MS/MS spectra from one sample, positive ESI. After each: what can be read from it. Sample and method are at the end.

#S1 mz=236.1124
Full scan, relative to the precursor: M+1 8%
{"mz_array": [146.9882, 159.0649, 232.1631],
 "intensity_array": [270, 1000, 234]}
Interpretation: [M+NH4]+ of C9H14O6; a weak lead is triacetin, CC(=O)OCC(COC(C)=O)OC(C)=O or something close to it. Confidence 0.52. Elutes at 7.5 min. CE 40.
Candidates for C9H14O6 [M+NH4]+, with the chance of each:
triacetin, CC(=O)OCC(COC(C)=O)OC(C)=O (0.41)
something else (0.59)
Fragment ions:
159.0649: C7H11O4+ loss of C2H7NO2

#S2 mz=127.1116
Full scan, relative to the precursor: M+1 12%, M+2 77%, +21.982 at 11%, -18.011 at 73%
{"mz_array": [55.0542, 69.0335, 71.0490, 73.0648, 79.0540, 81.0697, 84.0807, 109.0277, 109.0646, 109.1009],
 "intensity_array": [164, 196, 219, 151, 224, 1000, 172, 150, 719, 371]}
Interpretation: Losses from the precursor: H2O to 109.1009, C2H6O to 81.0697, C4H8 to 71.0490. Low-mass fragments fit 109.1009 C8H13+, 84.0807 C5H10N+, 81.0697 C6H9+, 73.0648 C4H9O+, 71.0490 C4H7O+, 69.0335 C4H5O+, 55.0542 C4H7+. Often a marker: 84.0807 (lysine or pipecolate immonium); isomers are possible. Elutes at 7.5 min. CE 40.

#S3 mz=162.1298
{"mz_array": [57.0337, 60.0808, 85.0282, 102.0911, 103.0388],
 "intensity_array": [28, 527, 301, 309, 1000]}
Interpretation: Low-mass fragments fit 60.0808 C3H10N+. The spectrum may be mixed. Elutes at 7.6 min. CE 40.

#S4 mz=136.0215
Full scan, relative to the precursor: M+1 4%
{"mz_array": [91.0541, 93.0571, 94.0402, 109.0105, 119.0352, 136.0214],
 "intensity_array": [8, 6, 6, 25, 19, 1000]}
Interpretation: Ion formula C7H6NS+; adduct and structure open. Elutes at 7.5 min. CE 40.

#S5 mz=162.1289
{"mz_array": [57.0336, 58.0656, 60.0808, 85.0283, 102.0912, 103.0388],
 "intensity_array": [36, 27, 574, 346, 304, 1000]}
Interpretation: Unassigned. The spectrum may be mixed. Elutes at 7.6 min. CE 40.

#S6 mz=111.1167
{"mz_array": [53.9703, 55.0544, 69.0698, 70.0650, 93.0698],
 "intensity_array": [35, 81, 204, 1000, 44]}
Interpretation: Low-mass fragments fit 69.0698 C5H9+, 55.0544 C4H7+. The spectrum may be mixed. Elutes at 7.5 min. CE 40.

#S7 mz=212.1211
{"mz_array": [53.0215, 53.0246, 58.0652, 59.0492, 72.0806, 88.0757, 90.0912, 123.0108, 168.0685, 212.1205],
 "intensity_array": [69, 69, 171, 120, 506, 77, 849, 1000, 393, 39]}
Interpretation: Low-mass fragments fit 72.0806 C4H10N+, 58.0652 C3H8N+. The spectrum may be mixed. Elutes at 7.6 min. CE 40.

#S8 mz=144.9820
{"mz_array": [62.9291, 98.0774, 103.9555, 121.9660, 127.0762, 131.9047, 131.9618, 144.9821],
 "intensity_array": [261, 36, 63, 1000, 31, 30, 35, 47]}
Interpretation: Likely inorganic or metal-containing ion. Confidence 0.80. Elutes at 7.5 min. CE 40.

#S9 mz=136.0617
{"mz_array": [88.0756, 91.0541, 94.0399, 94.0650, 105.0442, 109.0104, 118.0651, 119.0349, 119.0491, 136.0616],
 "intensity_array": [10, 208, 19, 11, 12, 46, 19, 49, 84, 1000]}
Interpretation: Ion formula C5H6N5+; adduct and structure open. The spectrum may be mixed. Elutes at 7.6 min. CE 40.

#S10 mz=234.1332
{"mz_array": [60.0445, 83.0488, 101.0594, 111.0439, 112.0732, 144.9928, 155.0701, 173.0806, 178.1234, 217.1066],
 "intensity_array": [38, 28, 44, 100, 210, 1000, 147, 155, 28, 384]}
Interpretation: Ion formula C10H20NO5+; adduct and structure open. The spectrum may be mixed. Elutes at 7.6 min. CE 40.

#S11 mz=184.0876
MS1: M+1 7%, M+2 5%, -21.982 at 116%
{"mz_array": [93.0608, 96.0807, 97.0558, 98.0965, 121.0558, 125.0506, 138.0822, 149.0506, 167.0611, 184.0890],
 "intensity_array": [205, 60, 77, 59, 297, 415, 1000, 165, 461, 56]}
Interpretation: Tentative composition C9H12NO3+. What was isolated is the M+2 isotope of that ion. Elutes at 7.6 min. CE 40.

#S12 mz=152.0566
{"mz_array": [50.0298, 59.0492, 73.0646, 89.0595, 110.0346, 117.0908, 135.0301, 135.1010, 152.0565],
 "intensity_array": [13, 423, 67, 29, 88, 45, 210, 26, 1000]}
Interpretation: Ion formula C5H6N5O+; adduct and structure open. The spectrum may be mixed. Elutes at 7.5 min. CE 40.

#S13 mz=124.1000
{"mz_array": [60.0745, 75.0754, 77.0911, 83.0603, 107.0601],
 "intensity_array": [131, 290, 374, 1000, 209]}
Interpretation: Low-mass fragments fit 83.0603 C4H7N2+. The spectrum may be mixed. Elutes at 7.5 min. CE 40.

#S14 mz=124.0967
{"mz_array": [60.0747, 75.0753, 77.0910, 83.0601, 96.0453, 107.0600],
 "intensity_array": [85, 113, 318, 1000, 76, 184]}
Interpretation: Tentative composition C4H14NO3+. This ion alone may not settle the call. The spectrum may be mixed. Elutes at 7.5 min. CE 40.

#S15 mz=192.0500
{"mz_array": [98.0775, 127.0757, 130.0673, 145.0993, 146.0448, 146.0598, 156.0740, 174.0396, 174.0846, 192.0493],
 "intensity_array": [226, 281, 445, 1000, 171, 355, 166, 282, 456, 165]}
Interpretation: Ion formula C6H10NO6+; adduct and structure open. A better scan would help confirm this. Much of the strong signal is not assigned to this ion. The spectrum may be mixed. Elutes at 7.6 min. CE 40.

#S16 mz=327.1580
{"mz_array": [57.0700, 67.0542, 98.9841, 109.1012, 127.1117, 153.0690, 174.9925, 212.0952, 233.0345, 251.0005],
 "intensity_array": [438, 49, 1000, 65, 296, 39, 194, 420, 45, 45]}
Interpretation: Low-mass fragments fit 127.1117 C8H15O+, 109.1012 C8H13+, 57.0700 C4H9+. The spectrum may be mixed. Elutes at 7.5 min. CE 40.

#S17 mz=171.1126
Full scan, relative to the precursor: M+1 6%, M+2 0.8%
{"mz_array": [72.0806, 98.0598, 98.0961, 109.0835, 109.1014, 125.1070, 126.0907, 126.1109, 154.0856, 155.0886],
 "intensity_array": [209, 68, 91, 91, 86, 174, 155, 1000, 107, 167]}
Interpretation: Ion C8H15N2O2+, likely [M+H]+ of C8H14N2O2; structure open. Much of the strong signal is not assigned to this ion. Elutes at 7.5 min. CE 40.

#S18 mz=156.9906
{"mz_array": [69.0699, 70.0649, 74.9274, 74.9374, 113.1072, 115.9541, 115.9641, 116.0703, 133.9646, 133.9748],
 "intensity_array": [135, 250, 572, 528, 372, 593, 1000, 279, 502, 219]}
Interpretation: Likely inorganic or metal-containing ion. Confidence 0.80. The spectrum may be mixed. Elutes at 7.5 min. CE 40.

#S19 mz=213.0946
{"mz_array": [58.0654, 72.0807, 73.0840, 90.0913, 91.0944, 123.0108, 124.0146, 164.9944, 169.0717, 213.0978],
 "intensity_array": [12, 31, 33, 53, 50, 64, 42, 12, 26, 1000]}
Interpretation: Low-mass fragments fit 169.0717 C6H9N4O2+, 90.0913 C4H12NO+, 58.0654 C3H8N+. The spectrum may be mixed. Elutes at 7.5 min. CE 40.

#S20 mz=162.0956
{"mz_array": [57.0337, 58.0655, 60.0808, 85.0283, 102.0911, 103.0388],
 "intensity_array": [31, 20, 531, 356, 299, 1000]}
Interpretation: Tentative composition C6H13N2O3+. What was isolated is the M+1 isotope of that ion. Confidence 0.82. The spectrum may be mixed. Elutes at 7.6 min. CE 40.

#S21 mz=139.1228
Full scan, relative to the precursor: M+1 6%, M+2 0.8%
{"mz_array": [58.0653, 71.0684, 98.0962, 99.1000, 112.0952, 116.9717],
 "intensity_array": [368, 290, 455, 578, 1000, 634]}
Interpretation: Ion formula C8H15N2+; adduct and structure open. A better scan would help confirm this. Much of the strong signal is not assigned to this ion. Elutes at 7.5 min. CE 40.

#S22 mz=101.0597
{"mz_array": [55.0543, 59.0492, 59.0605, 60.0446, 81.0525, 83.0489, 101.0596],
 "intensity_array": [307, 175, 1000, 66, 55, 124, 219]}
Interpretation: Ion formula C5H9O2+; adduct and structure open. May be an in-source fragment. The spectrum may be mixed. Elutes at 7.5 min. CE 40.

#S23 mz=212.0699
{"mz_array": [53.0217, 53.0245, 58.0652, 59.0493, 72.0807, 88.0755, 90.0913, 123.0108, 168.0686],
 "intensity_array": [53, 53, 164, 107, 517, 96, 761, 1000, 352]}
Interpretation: Low-mass fragments fit 90.0913 C4H12NO+, 88.0755 C4H10NO+, 72.0807 C4H10N+, 59.0493 C3H7O+, 58.0652 C3H8N+. The spectrum may be mixed. Elutes at 7.6 min. CE 40.

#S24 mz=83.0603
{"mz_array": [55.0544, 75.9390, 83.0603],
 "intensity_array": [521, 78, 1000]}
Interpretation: Ion formula C4H7N2+; adduct and structure open. A better scan would help confirm this. Elutes at 7.6 min. CE 40.

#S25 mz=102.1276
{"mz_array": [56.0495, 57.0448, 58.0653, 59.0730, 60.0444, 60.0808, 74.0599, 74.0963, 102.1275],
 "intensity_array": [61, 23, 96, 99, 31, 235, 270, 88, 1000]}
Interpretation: Ion formula C6H16N+; adduct and structure open. Likely class: Organonitrogen compounds. A better scan would help confirm this. Confidence 0.98. The spectrum may be mixed. Elutes at 7.6 min. CE 40.
Fragment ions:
58.0653: C3H8N+ loss of C3H8
60.0808: C3H10N+ loss of C3H6
74.0963: C4H12N+ loss of C2H4
102.1275: precursor

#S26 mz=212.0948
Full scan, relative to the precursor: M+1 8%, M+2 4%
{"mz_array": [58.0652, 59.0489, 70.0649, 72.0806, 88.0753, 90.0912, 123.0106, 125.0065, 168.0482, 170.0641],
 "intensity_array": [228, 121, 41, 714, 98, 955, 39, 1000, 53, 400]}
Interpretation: Ion C7H18NO4S+, likely [M+H]+ of C7H17NO4S; structure open. Likely class: Organic sulfonic acids and derivatives. Confidence 0.74. Elutes at 7.5 min. CE 40.
Candidates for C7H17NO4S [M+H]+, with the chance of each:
C[N+](C)(CCO)CCCS(=O)(=O)[O-] (0.34)
CCN(CCO)CCCS(=O)(=O)O (in silico) (0.04)
something else (0.62)
Fragment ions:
58.0652: C3H8N+ loss of C4H10O4S
59.0489: C3H7O+ loss of C4H11NO3S
70.0649: C4H8N+ loss of C3H10O4S
72.0806: C4H10N+ loss of C3H8O4S
88.0753: C4H10NO+ loss of C3H8O3S
90.0912: C4H12NO+ loss of C3H6O3S

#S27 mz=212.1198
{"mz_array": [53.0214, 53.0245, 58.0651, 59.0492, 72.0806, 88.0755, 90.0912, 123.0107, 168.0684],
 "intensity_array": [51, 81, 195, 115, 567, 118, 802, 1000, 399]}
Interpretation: Low-mass fragments fit 72.0806 C4H10N+, 58.0651 C3H8N+. The spectrum may be mixed. Elutes at 7.5 min. CE 40.

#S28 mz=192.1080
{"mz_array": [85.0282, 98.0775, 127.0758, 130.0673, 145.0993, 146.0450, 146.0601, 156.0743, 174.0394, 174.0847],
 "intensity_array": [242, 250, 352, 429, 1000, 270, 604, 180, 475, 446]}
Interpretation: Not annotated. The spectrum may be mixed. Elutes at 7.6 min. CE 40.

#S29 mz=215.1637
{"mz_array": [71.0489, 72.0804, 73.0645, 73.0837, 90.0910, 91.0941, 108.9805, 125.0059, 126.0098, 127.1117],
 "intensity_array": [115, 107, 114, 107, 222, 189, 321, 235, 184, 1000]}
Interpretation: Tentative composition C12H23O3+. The call may need more than this one scan. The spectrum may be mixed. Elutes at 7.5 min. CE 40.

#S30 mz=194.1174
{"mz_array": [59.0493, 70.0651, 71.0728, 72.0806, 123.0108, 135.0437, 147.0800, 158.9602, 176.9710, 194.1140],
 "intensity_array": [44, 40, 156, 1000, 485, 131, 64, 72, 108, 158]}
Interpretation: Low-mass fragments fit 72.0806 C4H10N+. The spectrum may be mixed. Elutes at 7.5 min. CE 40.

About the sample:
Mass spectrometer: Thermo Q Exactive HF-X Orbitrap
Sample metadata: run type: pooled QC; method: data-dependent MS/MS, positive mode; chromatography: HILIC; SeQuant ZIC- pHILIC (150 x 2.1mm,5um); material: Brain
Title: Balancing brain metabolic states during sickness and recovery sleep
Accession: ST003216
